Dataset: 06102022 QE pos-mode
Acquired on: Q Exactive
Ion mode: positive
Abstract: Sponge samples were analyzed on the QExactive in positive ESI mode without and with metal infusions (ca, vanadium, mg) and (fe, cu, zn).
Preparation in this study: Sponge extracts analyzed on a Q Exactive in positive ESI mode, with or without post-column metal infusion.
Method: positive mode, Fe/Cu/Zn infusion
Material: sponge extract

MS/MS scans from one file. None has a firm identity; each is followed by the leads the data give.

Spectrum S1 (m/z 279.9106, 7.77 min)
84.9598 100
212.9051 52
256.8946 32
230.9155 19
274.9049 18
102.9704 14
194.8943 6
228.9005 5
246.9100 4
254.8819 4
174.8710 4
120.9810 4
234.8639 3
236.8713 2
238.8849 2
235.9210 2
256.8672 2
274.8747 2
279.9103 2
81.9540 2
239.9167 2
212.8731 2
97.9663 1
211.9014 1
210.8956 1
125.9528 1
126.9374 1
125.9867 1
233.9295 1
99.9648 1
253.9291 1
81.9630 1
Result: Reads as inorganic or metal-containing ion. Estimated probability 0.80.

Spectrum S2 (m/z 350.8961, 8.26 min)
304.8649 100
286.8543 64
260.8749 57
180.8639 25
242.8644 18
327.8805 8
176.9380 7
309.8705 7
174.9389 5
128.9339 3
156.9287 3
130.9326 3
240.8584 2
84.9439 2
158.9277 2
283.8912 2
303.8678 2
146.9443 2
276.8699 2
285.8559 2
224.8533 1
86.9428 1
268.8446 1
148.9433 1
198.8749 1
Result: Reads as inorganic or metal-containing ion. Estimated probability 0.80.

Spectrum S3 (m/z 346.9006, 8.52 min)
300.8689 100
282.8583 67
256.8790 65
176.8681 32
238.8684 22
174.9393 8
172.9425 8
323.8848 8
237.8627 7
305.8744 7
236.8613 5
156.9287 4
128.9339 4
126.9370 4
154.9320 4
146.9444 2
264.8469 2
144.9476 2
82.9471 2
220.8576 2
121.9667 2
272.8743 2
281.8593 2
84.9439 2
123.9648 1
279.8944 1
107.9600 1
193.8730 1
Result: Reads as inorganic or metal-containing ion. Estimated probability 0.80.

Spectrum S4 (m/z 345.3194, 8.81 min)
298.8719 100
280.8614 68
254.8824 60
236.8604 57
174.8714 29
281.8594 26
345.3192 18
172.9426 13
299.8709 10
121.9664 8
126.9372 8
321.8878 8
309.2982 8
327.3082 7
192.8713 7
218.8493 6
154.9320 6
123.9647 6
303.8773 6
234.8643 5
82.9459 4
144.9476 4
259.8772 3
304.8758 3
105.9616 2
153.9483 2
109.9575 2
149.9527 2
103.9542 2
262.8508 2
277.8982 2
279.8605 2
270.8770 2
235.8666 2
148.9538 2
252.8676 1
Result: Best ion formula, uncertain: C20H42NO3+. The selected precursor is its M+1 isotope peak.

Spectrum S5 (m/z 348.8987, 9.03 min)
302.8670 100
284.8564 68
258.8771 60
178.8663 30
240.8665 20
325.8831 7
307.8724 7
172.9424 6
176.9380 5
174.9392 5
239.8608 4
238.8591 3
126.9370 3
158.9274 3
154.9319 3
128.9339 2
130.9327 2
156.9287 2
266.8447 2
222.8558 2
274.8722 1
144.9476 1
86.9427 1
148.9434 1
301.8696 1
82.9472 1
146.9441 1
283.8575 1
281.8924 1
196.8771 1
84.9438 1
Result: Reads as inorganic or metal-containing ion. Estimated probability 0.80.

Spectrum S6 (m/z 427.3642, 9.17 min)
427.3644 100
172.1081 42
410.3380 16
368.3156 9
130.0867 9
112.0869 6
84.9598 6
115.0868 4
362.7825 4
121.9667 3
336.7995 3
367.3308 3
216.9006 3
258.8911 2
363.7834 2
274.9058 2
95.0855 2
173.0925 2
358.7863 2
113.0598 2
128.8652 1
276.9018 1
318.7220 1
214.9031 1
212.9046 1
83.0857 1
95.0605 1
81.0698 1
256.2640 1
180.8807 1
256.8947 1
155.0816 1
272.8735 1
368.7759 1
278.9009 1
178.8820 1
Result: [M+H]+ of C23H46N4O3; probably CCCCCCCCCCCCCCCC(=O)NC(CCCN=C(N)N)C(=O)OC or a near isomer. Likely class: Carboxylic acids and derivatives. Estimated probability 0.70.
Peak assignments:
95.0855 C7H11+
112.0869 C5H10N3+
113.0598 C6H9O2+
115.0868 C5H11N2O+
130.0867 C6H12NO2+
172.1081 C7H14N3O2+
173.0925 C7H13N2O3+
368.3156 C22H42NO3+
410.3380 C23H44N3O3+
427.3644 C23H47N4O3+ precursor
Structure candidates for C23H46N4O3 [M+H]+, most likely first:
CCCCCCCCCCCCCCCC(=O)NC(CCCN=C(N)N)C(=O)OC (0.70)
not listed (0.30)

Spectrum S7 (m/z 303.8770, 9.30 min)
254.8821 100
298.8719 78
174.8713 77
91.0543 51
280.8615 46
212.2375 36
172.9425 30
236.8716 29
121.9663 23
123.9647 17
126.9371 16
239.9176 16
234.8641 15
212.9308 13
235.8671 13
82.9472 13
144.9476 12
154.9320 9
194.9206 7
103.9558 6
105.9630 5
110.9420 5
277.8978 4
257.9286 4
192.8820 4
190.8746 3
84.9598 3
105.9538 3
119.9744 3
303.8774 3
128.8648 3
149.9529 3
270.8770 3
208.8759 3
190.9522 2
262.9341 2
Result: Reads as inorganic or metal-containing ion. Estimated probability 0.80.

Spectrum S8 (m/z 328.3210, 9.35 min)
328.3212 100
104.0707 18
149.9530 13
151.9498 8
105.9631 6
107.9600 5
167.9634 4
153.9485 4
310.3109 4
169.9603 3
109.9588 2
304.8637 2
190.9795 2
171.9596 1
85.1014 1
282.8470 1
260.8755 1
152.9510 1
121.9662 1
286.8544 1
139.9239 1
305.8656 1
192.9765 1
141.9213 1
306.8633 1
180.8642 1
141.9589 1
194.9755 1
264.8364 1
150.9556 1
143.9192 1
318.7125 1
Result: Composition C20H42NO2+; not identified further.

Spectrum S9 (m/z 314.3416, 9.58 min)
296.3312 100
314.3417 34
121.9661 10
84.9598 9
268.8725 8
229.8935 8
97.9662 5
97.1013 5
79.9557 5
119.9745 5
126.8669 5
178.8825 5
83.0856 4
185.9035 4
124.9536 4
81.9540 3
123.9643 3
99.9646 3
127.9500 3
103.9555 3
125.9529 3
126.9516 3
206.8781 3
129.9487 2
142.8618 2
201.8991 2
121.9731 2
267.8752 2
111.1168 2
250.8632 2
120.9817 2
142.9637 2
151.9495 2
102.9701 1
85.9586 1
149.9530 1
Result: Ion C20H44NO+, likely [M+H]+ of C20H43NO; structure open. Estimated probability 0.82.
Peak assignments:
83.0856 C6H11+
97.1013 C7H13+
296.3312 C20H42N+
314.3417 C20H44NO+ precursor
Structure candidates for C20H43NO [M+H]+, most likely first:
Paecilaminol, CCC(C)CC(C)CCCCCCCCCCC(O)C(C)N (0.29)
3-amino-2-methylnonadecan-4-ol, CCCCCCCCCCCCCCCC(O)C(N)C(C)C (0.04)
18-(dimethylamino)octadecan-7-ol, CCCCCCC(O)CCCCCCCCCCCN(C)C (0.03)
not listed (0.64)

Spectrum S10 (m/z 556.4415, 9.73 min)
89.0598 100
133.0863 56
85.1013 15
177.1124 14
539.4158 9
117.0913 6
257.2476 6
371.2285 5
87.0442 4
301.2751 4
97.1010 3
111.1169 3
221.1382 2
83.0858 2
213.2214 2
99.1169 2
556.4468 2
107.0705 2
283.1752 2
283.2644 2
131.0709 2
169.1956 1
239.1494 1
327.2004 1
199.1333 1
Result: [M+NH4]+ of C28H58O9; a weak lead is Octaethylene glycol monododecyl ether, CCCCCCCCCCCCOCCOCCOCCOCCOCCOCCOCCOCCO or something close to it. Likely class: Organooxygen compounds. Estimated probability 0.58.
Peak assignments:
85.1013 C6H13+
87.0442 C4H7O2+
89.0598 C4H9O2+
117.0913 C6H13O2+
133.0863 C6H13O3+
177.1124 C8H17O4+
257.2476 C16H33O2+
371.2285 C16H35O9+
539.4158 C28H59O9+
556.4468 C28H62NO9+ precursor
Structure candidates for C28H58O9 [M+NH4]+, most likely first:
Octaethylene glycol monododecyl ether, CCCCCCCCCCCCOCCOCCOCCOCCOCCOCCOCCOCCO (0.58)
not listed (0.42)

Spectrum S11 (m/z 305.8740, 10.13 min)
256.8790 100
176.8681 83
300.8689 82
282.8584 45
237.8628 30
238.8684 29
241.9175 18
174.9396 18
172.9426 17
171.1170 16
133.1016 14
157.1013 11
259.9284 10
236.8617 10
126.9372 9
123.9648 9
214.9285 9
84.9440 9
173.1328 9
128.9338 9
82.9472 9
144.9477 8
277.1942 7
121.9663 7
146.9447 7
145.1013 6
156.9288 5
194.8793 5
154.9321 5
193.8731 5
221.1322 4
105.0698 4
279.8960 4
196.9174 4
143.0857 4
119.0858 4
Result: Reads as inorganic or metal-containing ion. Estimated probability 0.80.

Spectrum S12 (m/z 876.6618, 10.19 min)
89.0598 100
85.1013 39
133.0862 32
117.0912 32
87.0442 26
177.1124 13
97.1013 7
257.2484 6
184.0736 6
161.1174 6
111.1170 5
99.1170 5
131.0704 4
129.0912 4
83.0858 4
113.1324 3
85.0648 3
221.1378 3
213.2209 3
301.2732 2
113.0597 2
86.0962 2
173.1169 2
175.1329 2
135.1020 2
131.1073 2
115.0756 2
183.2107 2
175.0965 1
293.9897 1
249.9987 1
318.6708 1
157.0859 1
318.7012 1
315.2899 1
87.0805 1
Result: [M+NH4]+ of C44H90O15; a weak lead is CCCCCCCCCCCCCCCCOCCOCCOCCOCCOCCOCCOCCOCCOCCOCCOCCOCCOCCOCCO or something close to it. Likely class: Organooxygen compounds. Estimated probability 0.52.
Peak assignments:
85.1013 C6H13+
87.0442 C4H7O2+
89.0598 C4H9O2+
97.1013 C7H13+
99.1170 C7H15+
111.1170 C8H15+
117.0912 C6H13O2+
131.0704 C6H11O3+
133.0862 C6H13O3+
161.1174 C8H17O3+
177.1124 C8H17O4+
257.2484 C16H33O2+
Structure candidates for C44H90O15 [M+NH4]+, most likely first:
CCCCCCCCCCCCCCCCOCCOCCOCCOCCOCCOCCOCCOCCOCCOCCOCCOCCOCCOCCO (0.43)
not listed (0.57)

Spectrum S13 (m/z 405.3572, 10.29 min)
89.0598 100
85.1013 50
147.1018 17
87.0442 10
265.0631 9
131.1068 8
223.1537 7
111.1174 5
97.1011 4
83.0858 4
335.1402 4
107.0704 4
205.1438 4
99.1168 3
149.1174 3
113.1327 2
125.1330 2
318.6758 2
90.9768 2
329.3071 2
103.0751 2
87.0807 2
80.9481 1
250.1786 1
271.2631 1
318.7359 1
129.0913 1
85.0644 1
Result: [M+H]+ of C23H48O5; a weak lead is CCCCCCCCCCCCCOCC(C)OCC(C)OCCOCCO or something close to it. Likely class: Organooxygen compounds. Estimated probability 0.50.
Peak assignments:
83.0858 C6H11+
85.1013 C6H13+
87.0442 C4H7O2+
97.1011 C7H13+
111.1174 C8H15+
131.1068 C7H15O2+
147.1018 C7H15O3+
223.1537 C10H23O5+
Structure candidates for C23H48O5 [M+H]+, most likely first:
CCCCCCCCCCCCCOCC(C)OCC(C)OCCOCCO (0.26)
not listed (0.74)

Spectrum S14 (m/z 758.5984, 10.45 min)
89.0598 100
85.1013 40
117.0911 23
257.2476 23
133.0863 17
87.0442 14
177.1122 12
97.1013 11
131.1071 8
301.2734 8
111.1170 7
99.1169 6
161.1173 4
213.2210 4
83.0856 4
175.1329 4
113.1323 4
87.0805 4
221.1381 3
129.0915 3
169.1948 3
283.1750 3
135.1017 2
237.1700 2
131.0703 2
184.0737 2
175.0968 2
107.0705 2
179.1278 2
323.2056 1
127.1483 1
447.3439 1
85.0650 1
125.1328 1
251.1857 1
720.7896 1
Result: [M+NH4]+ of C39H80O12; a weak lead is CCCCCCCCCCCCCCCCCOCCOCCOCCOCCOCCOCCOCCOCCOCCOCCOCCO or something close to it. Likely class: Organooxygen compounds. Estimated probability 0.52.
Peak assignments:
83.0856 C6H11+
85.1013 C6H13+
87.0442 C4H7O2+
89.0598 C4H9O2+
97.1013 C7H13+
99.1169 C7H15+
111.1170 C8H15+
117.0911 C6H13O2+
131.1071 C7H15O2+
133.0863 C6H13O3+
161.1173 C8H17O3+
175.1329 C9H19O3+
177.1122 C8H17O4+
213.2210 C14H29O+
257.2476 C16H33O2+
301.2734 C18H37O3+

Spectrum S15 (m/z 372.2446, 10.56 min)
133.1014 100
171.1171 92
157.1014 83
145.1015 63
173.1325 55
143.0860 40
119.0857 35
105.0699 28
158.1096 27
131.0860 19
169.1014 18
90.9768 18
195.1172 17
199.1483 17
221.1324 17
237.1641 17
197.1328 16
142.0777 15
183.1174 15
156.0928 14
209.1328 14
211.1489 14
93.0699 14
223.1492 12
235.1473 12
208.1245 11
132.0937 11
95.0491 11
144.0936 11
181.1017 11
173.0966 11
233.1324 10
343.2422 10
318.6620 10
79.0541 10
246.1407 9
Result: Candidate ion formulas, none certain: C25H30N3+ (score 0.09, explains 93%).
